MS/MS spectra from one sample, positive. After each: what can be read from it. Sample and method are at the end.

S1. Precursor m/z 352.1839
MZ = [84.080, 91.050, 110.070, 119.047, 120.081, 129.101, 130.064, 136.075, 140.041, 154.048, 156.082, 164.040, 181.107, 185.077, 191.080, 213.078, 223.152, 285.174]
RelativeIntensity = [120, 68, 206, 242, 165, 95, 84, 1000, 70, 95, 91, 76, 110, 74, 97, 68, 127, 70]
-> C17H26N3O5+; most likely C17H25N3O5 as [M+H]+. No structure assigned. A better scan would help confirm this. (p = 0.75). Observed at 2.8 min.
Structure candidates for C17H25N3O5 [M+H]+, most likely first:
- CC(=O)NCCCCC(NC(=O)C(N)Cc1ccc(O)cc1)C(=O)O (in silico), p=5%
- Tyr-Val-Ala, CC(NC(=O)C(NC(=O)C(N)Cc1ccc(O)cc1)C(C)C)C(=O)O, p=4%
- Tyr-Leu-Gly, CC(C)CC(NC(=O)C(N)Cc1ccc(O)cc1)C(=O)NCC(=O)O, p=4%
- Tyr-Ala-Val, CC(NC(=O)C(N)Cc1ccc(O)cc1)C(=O)NC(C(=O)O)C(C)C, p=4%
- Tyr-Ile-Gly, CCC(C)C(NC(=O)C(N)Cc1ccc(O)cc1)C(=O)NCC(=O)O, p=4%
- something else, p=79%
Peaks:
- 84.080: C5H10N+
- 91.050: C2H7N2O2+
- 110.070: C5H8N3+
- 119.047: C8H7O+
- 120.081: C8H10N+
- 129.101: C6H13N2O+
- 130.064: C9H8N+
- 136.075: C8H10NO+
- 154.048: C7H8NO3+
- 181.107: C7H17O5+
- 191.080: C10H11N2O2+

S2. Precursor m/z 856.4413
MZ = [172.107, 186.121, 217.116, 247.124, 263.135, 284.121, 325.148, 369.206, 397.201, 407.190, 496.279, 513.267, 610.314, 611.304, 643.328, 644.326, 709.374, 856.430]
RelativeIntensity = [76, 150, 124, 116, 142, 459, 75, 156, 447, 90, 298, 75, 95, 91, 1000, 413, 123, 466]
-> C37H62N9O14+; most likely C37H61N9O14 as [M+H]+. No structure assigned. A better scan would help confirm this. (p = 0.75). Observed at 3.2 min.
Peaks:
- 172.107: C7H14N3O2+
- 217.116: C9H17N2O4+
- 709.374: C33H53N6O11+
- 856.430: C37H62N9O14+ (precursor)

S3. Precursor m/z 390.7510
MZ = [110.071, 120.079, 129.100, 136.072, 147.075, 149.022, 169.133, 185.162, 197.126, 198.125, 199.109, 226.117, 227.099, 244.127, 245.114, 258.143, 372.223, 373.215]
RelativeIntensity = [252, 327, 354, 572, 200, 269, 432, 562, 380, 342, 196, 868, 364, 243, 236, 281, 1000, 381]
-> Small ions: 169.133 C9H17N2O+, 147.075 C5H11N2O3+. Observed at 3.1 min.

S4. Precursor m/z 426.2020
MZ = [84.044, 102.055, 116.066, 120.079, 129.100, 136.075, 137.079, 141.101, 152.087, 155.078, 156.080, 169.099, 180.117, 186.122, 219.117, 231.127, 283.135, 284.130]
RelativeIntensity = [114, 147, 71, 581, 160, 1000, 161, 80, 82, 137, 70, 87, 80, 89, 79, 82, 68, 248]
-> C23H28N3O5+; most likely C23H27N3O5 as [M+H]+. No structure assigned. Class: Carboxylic acids and derivatives. A better scan would help confirm this. (p = 0.85). Observed at 3.2 min.
Structure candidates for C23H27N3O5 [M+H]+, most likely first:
- Phe-Tyr-Pro, NC(Cc1ccccc1)C(=O)NC(Cc1ccc(O)cc1)C(=O)N1CCCC1C(=O)O, p=48%
- Tyr-Phe-Pro, NC(Cc1ccc(O)cc1)C(=O)NC(Cc1ccccc1)C(=O)N1CCCC1C(=O)O, p=7%
- something else, p=45%
Peaks:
- 84.044: C4H6NO+
- 102.055: C4H8NO2+
- 120.079: C8H10N+
- 129.100: C6H13N2O+
- 136.075: C8H10NO+
- 141.101: C7H13N2O+
- 156.080: C11H10N+
- 169.099: C13H13+
- 186.122: C8H16N3O2+
- 284.130: C20H16N2+•

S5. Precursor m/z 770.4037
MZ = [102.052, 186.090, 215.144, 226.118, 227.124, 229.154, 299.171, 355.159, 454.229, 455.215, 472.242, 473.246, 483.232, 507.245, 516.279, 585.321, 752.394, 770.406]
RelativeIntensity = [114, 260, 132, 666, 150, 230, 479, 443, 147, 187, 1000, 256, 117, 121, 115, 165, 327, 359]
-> Ion formula probably C33H56N9O12+. (p = 0.65). Observed at 3.3 min.
Peaks:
- 186.090: C12H12NO+
- 226.118: C10H16N3O3+
- 229.154: C11H21N2O3+
- 770.406: C33H56N9O12+ (precursor)

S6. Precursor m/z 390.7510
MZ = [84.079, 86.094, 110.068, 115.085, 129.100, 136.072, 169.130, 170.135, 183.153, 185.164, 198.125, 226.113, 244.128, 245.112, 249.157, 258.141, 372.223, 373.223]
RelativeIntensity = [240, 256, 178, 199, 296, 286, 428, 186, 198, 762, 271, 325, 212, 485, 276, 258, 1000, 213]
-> Small ions: 115.085 C5H11N2O+, 84.079 C5H10N+. Commonly read as 84.079 (lysine or pipecolate immonium), though other structures fit. Observed at 3.0 min.

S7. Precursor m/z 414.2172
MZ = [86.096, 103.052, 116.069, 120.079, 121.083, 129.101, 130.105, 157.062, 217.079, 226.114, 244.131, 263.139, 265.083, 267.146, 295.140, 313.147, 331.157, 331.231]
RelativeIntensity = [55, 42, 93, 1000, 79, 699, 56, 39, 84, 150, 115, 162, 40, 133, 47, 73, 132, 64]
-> Small ions: 116.069 C5H10NO2+, 86.096 C5H12N+. Observed at 3.5 min.

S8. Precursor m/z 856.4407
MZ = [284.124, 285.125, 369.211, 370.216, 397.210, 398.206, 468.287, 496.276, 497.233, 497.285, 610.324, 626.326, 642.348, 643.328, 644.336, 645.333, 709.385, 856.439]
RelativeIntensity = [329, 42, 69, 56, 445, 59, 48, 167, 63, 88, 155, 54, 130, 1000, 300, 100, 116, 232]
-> C37H62N9O14+; most likely C37H61N9O14 as [M+H]+. No structure assigned. Class: Carboxylic acids and derivatives. (p = 0.81). Observed at 3.3 min.
Structure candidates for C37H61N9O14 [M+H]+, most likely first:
- CCC(C)C(NC(=O)C(CCC(=O)O)NC(=O)CNC(=O)C1CCCN1C(=O)C(NC(=O)C(N)CC(N)=O)C(C)C)C(=O)NC(C(=O)NC(CCC(=O)O)C(=O)O)C(C)C (in silico), p=7%
- CC(C)CC(NC(=O)C(CCC(=O)O)NC(=O)CNC(=O)C1CCCN1C(=O)C(NC(=O)C(N)CC(N)=O)C(C)C)C(=O)NC(C(=O)NC(CCC(=O)O)C(=O)O)C(C)C (in silico), p=4%
- something else, p=89%

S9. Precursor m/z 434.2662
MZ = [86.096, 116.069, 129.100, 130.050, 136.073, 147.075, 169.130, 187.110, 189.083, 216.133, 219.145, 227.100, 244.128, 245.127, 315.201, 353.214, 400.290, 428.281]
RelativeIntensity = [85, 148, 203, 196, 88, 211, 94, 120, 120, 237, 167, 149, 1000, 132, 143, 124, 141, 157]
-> Small ions: 147.075 C5H11N2O3+, 130.050 C5H8NO3+, 116.069 C5H10NO2+, 86.096 C5H12N+. Observed at 3.2 min.

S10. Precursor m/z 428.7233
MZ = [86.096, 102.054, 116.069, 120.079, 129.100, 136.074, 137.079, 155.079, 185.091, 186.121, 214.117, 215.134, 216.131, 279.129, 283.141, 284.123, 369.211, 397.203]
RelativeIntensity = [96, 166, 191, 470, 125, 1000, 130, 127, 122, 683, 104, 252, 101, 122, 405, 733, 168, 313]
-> Small ions: 120.079 C8H10N+, 116.069 C5H10NO2+, 102.054 C4H8NO2+, 86.096 C5H12N+. Commonly read as 120.079 (phenylalanine immonium), though other structures fit. Observed at 3.3 min.

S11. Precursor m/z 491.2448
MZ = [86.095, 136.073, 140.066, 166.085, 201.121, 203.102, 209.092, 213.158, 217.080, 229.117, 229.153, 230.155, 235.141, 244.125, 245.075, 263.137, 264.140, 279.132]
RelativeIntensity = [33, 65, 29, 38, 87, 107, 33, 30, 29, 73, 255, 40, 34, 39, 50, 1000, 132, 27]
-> Ion formula probably C24H35N4O7+. (p = 0.84). Observed at 3.4 min.
Peaks:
- 201.121: C9H17N2O3+
- 203.102: C8H15N2O4+
- 229.117: C10H17N2O4+
- 229.153: C11H21N2O3+
- 245.075: C9H13N2O6+
- 263.137: C14H19N2O3+

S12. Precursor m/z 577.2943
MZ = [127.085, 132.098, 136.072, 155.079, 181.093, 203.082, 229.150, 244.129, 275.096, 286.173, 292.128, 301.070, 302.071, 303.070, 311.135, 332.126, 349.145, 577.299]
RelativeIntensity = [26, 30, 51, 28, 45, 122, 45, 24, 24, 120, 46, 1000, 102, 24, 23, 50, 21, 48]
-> C27H41N6O8+; most likely C27H40N6O8 as [M+H]+. No structure assigned. Class: Polypeptides. (p = 0.86). Observed at 3.2 min.
Structure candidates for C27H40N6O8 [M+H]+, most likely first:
- CC(C)CC(NC(=O)C1CCCN1C(=O)CNC(=O)C(CCC(N)=O)NC(=O)C(N)Cc1ccc(O)cc1)C(=O)O (in silico), p=8%
- CCC(C)C(NC(=O)C1CCCN1C(=O)CNC(=O)C(CCC(N)=O)NC(=O)C(N)Cc1ccc(O)cc1)C(=O)O (in silico), p=3%
- something else, p=89%
Peaks:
- 286.173: C13H24N3O4+
- 292.128: C14H18N3O4+
- 577.299: C27H41N6O8+ (precursor)

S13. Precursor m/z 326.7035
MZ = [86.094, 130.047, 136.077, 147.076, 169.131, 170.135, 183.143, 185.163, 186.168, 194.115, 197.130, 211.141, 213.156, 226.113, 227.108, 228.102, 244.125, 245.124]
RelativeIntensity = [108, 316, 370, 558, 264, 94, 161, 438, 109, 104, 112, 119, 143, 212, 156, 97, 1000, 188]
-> Unknown. Observed at 3.2 min.

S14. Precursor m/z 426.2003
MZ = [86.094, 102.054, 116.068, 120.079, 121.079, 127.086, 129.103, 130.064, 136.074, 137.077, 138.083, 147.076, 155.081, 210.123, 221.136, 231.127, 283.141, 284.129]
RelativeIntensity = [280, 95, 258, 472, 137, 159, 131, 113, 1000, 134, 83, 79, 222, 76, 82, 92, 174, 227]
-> Tentatively Phe-Tyr-Pro, NC(Cc1ccccc1)C(=O)NC(Cc1ccc(O)cc1)C(=O)N1CCCC1C(=O)O or a related isomer (C23H27N3O5, [M+H]+). Class: Carboxylic acids and derivatives. A better scan would help confirm this. (p = 0.56). Observed at 3.4 min.
Structure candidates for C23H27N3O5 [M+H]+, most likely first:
- Phe-Tyr-Pro, NC(Cc1ccccc1)C(=O)NC(Cc1ccc(O)cc1)C(=O)N1CCCC1C(=O)O, p=56%
- Tyr-Phe-Pro, NC(Cc1ccc(O)cc1)C(=O)NC(Cc1ccccc1)C(=O)N1CCCC1C(=O)O, p=8%
- something else, p=36%
Peaks:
- 102.054: C4H8NO2+
- 120.079: C8H10N+
- 127.086: C6H11N2O+
- 130.064: C9H8N+
- 136.074: C8H10NO+
- 147.076: C5H11N2O3+
- 155.081: C7H11N2O2+
- 210.123: C10H16N3O2+
- 283.141: C17H19N2O2+
- 284.129: C20H16N2+•

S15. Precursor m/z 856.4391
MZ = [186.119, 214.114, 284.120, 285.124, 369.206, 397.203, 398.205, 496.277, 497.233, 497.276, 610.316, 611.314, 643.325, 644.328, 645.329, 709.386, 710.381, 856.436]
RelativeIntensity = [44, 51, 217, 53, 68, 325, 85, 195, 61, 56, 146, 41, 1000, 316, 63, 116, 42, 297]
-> C37H62N9O14+; most likely C37H61N9O14 as [M+H]+. No structure assigned. Class: Carboxylic acids and derivatives. (p = 0.85). Observed at 3.3 min.
Structure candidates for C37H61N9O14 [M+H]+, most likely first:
- CCC(C)C(NC(=O)C(CCC(=O)O)NC(=O)CNC(=O)C1CCCN1C(=O)C(NC(=O)C(N)CC(N)=O)C(C)C)C(=O)NC(C(=O)NC(CCC(=O)O)C(=O)O)C(C)C (in silico), p=7%
- CC(C)CC(NC(=O)C(CCC(=O)O)NC(=O)CNC(=O)C1CCCN1C(=O)C(NC(=O)C(N)CC(N)=O)C(C)C)C(=O)NC(C(=O)NC(CCC(=O)O)C(=O)O)C(C)C (in silico), p=4%
- something else, p=89%

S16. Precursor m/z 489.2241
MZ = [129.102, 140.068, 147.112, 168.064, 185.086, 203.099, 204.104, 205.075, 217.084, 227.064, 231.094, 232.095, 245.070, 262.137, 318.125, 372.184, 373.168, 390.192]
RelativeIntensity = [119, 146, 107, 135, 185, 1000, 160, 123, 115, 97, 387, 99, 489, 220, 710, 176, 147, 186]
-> Small ions: 129.102 C6H13N2O+. Observed at 2.8 min.

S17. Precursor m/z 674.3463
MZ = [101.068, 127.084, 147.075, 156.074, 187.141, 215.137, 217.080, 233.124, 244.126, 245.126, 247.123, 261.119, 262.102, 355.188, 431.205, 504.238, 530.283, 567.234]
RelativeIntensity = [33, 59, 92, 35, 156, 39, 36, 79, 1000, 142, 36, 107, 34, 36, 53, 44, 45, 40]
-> C32H48N7O9+; most likely C32H47N7O9 as [M+H]+. No structure assigned. A better scan would help confirm this. (p = 0.82). Observed at 3.0 min.
Structure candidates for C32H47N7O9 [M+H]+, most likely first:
- CC(N)C(=O)NC(C(=O)N1CCCC1C(=O)NC(Cc1ccc(O)cc1)C(=O)N1CCCC1C(=O)NC(CCC(N)=O)C(=O)O)C(C)C, p=29%
- something else, p=71%
Peaks:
- 147.075: C5H11N2O3+
- 244.126: C10H18N3O4+
- 245.126: C14H17N2O2+
- 431.205: C24H31O7+

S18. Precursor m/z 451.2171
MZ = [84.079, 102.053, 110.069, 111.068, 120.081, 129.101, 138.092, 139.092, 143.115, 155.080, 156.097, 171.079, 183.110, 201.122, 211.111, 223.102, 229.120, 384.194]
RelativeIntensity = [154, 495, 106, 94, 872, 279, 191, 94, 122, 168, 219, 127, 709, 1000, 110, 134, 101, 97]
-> C21H31N4O7+; most likely C21H30N4O7 as [M+H]+. No structure assigned. Class: Polypeptides. (p = 0.88). Observed at 3.1 min.
Structure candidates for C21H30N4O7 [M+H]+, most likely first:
- CC(C)C(NC(=O)C(N)CCC(=O)O)C(=O)NCC(=O)NC(Cc1ccccc1)C(=O)O (in silico), p=14%
- CC(C)C(NC(=O)C(N)CCC(=O)O)C(=O)NC(Cc1ccccc1)C(=O)NCC(=O)O (in silico), p=6%
- something else, p=80%
Peaks:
- 84.079: C5H10N+
- 102.053: C4H8NO2+
- 120.081: C8H10N+
- 129.101: C6H13N2O+
- 155.080: C7H11N2O2+
- 171.079: C12H11O+
- 201.122: C9H17N2O3+
- 211.111: C15H15O+
- 223.102: C6H15N4O5+
- 229.120: C15H17O2+

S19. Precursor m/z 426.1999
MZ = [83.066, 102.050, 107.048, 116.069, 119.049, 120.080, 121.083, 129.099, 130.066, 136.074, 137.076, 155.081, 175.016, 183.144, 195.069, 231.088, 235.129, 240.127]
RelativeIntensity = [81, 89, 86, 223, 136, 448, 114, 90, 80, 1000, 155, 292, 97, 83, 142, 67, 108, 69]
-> Ion formula probably C23H28N3O5+. (p = 0.56). Observed at 3.2 min.
Peaks:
- 107.048: C7H7O+
- 116.069: C5H10NO2+
- 119.049: C8H7O+
- 120.080: C8H10N+
- 136.074: C8H10NO+
- 155.081: C7H11N2O2+
- 231.088: C16H11N2+
- 235.129: C12H17N3O2+•

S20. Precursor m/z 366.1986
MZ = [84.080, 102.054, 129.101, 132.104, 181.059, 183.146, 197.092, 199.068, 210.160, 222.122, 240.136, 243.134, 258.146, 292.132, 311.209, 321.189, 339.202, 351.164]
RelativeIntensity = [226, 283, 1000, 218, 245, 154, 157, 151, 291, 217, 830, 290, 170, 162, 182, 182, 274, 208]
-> Ion formula probably C18H28N3O5+. This spectrum alone may not be enough to confirm it. (p = 0.55). Observed at 2.9 min.
Peaks:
- 84.080: C5H10N+
- 102.054: C4H8NO2+
- 129.101: C6H13N2O+
- 181.059: C8H9N2O3+
- 197.092: C12H11N3+•
- 222.122: C11H16N3O2+
- 240.136: C16H18NO+
- 243.134: C14H17N3O+•
- 258.146: C16H20NO2+

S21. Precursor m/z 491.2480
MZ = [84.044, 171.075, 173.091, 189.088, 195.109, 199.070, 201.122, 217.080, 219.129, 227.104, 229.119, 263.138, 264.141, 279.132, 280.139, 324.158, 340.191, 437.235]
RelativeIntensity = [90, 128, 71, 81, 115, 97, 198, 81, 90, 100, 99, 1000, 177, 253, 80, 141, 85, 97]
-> Ion formula probably C24H35N4O7+. (p = 0.56). Observed at 3.4 min.
Structure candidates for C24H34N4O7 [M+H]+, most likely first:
- CCC(C)C(NC(=O)C(N)CC(=O)O)C(=O)N1CCCC1C(=O)NC(Cc1ccccc1)C(=O)O, p=23%
- something else, p=77%
Peaks:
- 84.044: C4H6NO+
- 171.075: C7H11N2O3+
- 173.091: C7H13N2O3+
- 199.070: C8H11N2O4+
- 201.122: C9H17N2O3+
- 217.080: C8H13N2O5+
- 227.104: C15H15O2+
- 229.119: C15H17O2+
- 263.138: C14H19N2O3+
- 279.132: C14H19N2O4+
- 324.158: C20H22NO3+
- 340.191: C21H26NO3+
- 437.235: C21H33N4O6+ (C3H2O lost)

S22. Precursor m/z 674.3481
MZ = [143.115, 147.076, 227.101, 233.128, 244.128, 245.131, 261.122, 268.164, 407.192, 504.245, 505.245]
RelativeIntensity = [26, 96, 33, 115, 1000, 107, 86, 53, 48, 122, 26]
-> Tentatively CC(N)C(=O)NC(C(=O)N1CCCC1C(=O)NC(Cc1ccc(O)cc1)C(=O)N1CCCC1C(=O)NC(CCC(N)=O)C(=O)O)C(C)C or a related isomer (C32H47N7O9, [M+H]+). (p = 0.51). Observed at 3.1 min.
Structure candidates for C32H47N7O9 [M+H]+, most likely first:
- CC(N)C(=O)NC(C(=O)N1CCCC1C(=O)NC(Cc1ccc(O)cc1)C(=O)N1CCCC1C(=O)NC(CCC(N)=O)C(=O)O)C(C)C, p=51%
- something else, p=49%
Peaks:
- 147.076: C5H11N2O3+
- 233.128: C13H17N2O2+
- 261.122: C14H17N2O3+
- 268.164: C13H22N3O3+

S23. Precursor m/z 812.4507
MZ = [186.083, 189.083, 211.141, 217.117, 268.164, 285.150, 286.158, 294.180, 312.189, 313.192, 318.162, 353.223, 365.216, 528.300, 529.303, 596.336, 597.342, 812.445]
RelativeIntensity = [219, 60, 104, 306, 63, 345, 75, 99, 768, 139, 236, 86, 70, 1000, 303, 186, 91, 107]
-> C36H62N9O12+; most likely C36H61N9O12 as [M+H]+. No structure assigned. (p = 0.78). Observed at 3.2 min.
Peaks:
- 268.164: C13H22N3O3+
- 294.180: C15H24N3O3+
- 812.445: C36H62N9O12+ (precursor)

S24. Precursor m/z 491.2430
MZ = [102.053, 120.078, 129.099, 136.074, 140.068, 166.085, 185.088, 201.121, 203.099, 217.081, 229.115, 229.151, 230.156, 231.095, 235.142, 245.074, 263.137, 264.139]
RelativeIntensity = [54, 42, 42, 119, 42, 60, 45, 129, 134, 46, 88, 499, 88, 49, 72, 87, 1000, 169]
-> C24H35N4O7+; most likely C24H34N4O7 as [M+H]+. No structure assigned. (p = 0.81). Observed at 3.5 min.
Structure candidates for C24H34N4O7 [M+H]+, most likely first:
- CC(C)C(NC(=O)C(N)CCC(=O)O)C(=O)N1CCCC1C(=O)NC(Cc1ccccc1)C(=O)O (in silico), p=11%
- CCC(C)C(NC(=O)C(N)CC(=O)O)C(=O)N1CCCC1C(=O)NC(Cc1ccccc1)C(=O)O, p=10%
- something else, p=79%
Peaks:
- 102.053: C4H8NO2+
- 136.074: C8H10NO+
- 166.085: C9H12NO2+
- 201.121: C9H17N2O3+
- 217.081: C8H13N2O5+
- 229.115: C10H17N2O4+
- 231.095: C9H15N2O5+
- 235.142: C13H19N2O2+
- 245.074: C9H13N2O6+
- 263.137: C14H19N2O3+

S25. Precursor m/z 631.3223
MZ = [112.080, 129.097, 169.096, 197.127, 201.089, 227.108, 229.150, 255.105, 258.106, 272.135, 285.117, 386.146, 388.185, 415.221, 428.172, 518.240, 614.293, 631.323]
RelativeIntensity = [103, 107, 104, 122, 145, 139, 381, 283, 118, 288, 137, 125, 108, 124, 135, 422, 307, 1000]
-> Mass differences fit NH3 to 614.293. Observed at 3.1 min.

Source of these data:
Organism: Mus musculus
MS platform: maXis
Preparation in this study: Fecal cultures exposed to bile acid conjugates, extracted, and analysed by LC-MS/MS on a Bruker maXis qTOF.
Sample metadata: treatment: Ile-conjugated bile acid; dose: 25 uM; material: fecal culture; method: LC-MS maXis
Data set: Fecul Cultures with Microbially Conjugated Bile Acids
Keywords: Bile acid
